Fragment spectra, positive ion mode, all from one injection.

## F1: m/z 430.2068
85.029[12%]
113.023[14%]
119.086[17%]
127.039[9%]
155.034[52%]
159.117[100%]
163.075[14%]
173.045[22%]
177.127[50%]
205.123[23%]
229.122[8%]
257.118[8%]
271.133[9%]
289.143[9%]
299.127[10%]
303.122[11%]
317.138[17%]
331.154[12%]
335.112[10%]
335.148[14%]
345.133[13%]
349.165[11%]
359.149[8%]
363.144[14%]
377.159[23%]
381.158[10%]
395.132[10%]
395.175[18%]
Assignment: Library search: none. No confident formula. Small ions: 159.117 C12H15+, 127.039 C6H7O3+, 119.086 C9H11+, 113.023 C5H5O3+, 85.029 C4H5O2+. Retention time: 356 s.

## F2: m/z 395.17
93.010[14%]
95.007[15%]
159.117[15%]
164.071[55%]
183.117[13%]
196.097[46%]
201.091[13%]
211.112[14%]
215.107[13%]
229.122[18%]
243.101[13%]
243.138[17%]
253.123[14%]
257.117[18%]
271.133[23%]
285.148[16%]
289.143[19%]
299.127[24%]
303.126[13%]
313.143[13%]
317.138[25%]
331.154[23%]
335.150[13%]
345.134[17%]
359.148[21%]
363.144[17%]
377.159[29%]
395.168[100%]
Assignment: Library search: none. No confident formula. Small ions: 159.117 C12H15+. Retention time: 363 s.

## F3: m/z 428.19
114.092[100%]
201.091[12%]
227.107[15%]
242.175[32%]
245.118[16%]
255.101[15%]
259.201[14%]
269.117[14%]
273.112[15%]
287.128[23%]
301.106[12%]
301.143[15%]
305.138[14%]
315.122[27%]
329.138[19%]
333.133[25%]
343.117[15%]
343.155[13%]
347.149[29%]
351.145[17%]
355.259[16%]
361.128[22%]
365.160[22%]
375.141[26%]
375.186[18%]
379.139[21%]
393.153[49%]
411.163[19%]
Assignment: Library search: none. No confident formula. Small ions: 114.092 C6H12NO+. Retention time: 351 s.

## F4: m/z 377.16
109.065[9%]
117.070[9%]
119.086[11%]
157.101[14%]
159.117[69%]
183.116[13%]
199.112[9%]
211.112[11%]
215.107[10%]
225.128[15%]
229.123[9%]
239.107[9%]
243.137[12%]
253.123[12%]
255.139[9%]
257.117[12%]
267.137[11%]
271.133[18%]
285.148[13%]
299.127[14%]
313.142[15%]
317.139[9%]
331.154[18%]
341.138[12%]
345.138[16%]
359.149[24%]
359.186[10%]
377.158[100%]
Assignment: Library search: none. No confident formula. Small ions: 159.117 C12H15+, 157.101 C12H13+, 119.086 C9H11+, 117.070 C9H9+, 109.065 C7H9O+. Retention time: 357 s.

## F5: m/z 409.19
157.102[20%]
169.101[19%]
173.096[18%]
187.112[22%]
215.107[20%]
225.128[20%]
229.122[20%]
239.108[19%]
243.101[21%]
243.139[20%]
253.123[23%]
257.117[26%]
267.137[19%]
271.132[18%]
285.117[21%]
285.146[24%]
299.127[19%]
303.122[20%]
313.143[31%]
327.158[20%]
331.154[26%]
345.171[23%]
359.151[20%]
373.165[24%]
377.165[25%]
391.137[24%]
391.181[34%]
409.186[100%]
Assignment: Likely calcium adduct ion: CaC17H36NO5Cl+. A better scan would help confirm this. Retention time: 364 s.

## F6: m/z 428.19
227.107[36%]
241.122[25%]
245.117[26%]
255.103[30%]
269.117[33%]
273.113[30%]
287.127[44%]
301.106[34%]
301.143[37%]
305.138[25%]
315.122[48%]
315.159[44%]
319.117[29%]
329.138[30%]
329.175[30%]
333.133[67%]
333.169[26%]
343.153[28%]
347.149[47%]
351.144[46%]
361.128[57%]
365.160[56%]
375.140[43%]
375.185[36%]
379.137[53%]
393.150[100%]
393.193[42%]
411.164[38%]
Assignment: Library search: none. No confident formula. Retention time: 370 s.

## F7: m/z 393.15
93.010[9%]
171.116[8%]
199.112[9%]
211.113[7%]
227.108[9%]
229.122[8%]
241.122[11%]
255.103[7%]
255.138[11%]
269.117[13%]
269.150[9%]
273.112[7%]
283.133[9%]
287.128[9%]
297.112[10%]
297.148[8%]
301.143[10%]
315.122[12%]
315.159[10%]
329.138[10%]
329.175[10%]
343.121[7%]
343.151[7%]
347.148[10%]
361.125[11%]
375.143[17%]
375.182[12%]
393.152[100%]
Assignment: Likely calcium adduct ion: CaC15H31NO6S+. A better scan would help confirm this. Retention time: 366 s.

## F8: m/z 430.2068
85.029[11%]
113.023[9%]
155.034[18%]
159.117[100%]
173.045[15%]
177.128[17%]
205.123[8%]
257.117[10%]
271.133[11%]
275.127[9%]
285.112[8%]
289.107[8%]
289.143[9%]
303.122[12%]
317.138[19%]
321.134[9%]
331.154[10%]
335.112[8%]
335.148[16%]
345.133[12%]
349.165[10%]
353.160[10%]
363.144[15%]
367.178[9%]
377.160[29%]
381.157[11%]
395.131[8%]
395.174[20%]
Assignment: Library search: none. No confident formula. Small ions: 159.117 C12H15+, 113.023 C5H5O3+, 85.029 C4H5O2+. Retention time: 368 s.

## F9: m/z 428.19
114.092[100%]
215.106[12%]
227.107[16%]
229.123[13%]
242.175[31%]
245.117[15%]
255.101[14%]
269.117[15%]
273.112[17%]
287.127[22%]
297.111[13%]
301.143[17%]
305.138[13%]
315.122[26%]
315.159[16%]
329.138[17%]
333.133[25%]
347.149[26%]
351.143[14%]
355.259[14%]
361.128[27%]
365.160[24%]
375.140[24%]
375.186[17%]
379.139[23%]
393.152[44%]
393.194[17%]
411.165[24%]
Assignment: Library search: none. No confident formula. Small ions: 114.092 C6H12NO+. Retention time: 349 s.

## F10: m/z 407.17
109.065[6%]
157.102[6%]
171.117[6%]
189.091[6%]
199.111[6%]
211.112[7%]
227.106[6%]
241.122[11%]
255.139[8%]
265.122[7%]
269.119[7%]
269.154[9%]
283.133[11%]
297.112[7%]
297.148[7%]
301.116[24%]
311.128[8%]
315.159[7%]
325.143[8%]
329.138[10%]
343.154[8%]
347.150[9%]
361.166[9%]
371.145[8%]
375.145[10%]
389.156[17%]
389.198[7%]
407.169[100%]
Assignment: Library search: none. No confident formula. Small ions: 171.117 C13H15+, 157.102 C12H13+, 109.065 C7H9O+. Retention time: 352 s.

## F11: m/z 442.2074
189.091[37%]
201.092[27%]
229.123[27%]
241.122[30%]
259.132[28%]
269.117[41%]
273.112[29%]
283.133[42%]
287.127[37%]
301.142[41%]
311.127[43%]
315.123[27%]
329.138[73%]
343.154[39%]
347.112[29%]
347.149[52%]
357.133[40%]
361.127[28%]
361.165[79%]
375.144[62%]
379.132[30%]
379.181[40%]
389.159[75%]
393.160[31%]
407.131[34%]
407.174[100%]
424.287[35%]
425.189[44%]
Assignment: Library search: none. No confident formula. Retention time: 351 s.

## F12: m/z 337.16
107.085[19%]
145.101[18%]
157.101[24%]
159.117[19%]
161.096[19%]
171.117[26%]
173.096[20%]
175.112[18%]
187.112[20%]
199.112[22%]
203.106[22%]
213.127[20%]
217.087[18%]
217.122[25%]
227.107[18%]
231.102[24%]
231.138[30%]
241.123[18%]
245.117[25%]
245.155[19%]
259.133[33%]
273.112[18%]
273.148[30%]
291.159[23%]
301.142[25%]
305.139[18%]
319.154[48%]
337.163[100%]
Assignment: Likely calcium adduct ion: CaC13H31NO4S+. Retention time: 369 s.

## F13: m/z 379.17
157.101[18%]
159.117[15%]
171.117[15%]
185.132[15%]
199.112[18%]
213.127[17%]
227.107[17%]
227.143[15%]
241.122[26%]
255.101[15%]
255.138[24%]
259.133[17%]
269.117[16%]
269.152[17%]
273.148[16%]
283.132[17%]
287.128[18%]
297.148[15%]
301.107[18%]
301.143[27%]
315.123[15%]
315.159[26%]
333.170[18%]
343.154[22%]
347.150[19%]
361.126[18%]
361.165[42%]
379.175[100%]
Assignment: Likely calcium adduct ion: CaC15H33NO5S+. Retention time: 367 s.

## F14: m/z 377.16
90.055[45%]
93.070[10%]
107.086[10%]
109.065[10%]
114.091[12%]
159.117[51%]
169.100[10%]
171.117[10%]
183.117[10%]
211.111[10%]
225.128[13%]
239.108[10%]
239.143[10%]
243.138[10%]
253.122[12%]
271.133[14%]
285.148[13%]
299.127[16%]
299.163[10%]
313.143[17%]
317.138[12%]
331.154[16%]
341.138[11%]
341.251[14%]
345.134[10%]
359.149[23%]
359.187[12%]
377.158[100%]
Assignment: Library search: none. No confident formula. Small ions: 171.117 C13H15+, 159.117 C12H15+, 114.091 C6H12NO+, 109.065 C7H9O+, 107.086 C8H11+, 93.070 C7H9+, 90.055 C3H8NO2+. Retention time: 365 s.

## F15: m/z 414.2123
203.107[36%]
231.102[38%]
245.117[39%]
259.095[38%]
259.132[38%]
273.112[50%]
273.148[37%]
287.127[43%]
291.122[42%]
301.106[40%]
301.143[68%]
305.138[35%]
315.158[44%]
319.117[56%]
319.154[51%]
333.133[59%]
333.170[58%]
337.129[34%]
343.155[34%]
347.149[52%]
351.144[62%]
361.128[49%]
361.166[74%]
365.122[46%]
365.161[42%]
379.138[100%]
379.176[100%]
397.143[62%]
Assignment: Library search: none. No confident formula. Retention time: 358 s.

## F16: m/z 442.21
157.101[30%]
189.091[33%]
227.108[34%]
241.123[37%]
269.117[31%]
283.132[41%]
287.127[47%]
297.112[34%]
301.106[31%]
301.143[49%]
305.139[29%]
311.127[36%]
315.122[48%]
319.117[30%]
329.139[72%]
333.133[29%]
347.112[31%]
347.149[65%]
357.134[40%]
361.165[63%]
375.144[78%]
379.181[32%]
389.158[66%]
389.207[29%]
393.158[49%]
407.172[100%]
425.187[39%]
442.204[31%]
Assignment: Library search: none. No confident formula. Small ions: 157.101 C12H13+. Retention time: 362 s.

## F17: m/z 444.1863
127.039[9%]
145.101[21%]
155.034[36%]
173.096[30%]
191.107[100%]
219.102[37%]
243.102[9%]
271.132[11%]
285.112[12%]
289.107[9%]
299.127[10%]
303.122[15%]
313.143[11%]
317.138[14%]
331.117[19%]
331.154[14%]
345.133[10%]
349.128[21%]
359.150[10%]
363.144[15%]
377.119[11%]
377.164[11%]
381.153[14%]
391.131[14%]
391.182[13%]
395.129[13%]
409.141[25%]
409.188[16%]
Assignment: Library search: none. No confident formula. Small ions: 145.101 C11H13+. Retention time: 359 s.

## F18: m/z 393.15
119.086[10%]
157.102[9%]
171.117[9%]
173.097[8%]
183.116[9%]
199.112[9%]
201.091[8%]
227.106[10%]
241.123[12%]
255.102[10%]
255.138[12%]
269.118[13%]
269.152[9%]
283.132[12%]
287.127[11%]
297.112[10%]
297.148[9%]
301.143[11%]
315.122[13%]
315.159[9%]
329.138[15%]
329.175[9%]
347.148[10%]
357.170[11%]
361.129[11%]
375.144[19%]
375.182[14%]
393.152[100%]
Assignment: Likely calcium adduct ion: CaC15H31NO6S+. A better scan would help confirm this. Retention time: 353 s.

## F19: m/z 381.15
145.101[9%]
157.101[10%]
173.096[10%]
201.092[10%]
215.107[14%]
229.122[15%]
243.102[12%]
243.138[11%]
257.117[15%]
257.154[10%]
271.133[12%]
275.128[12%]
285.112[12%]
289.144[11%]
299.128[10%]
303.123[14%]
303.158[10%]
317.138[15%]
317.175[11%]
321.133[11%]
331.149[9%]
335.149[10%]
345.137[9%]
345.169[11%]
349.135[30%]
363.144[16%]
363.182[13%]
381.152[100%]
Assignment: Likely calcium adduct ion: CaC14H31NO6S+. Retention time: 367 s.

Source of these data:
Source given for the study: environmental samples
MS platform: Q Exactive
Preparation in this study: Seawater dissolved organic matter extracted by solid phase extraction on PPL cartridges; analysed by LC-MS/MS on a Q Exactive.
Extract: PPL solid phase extraction
Setting: coral reef
Material: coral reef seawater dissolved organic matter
Data set: Coral Reef DOM - HRAMP
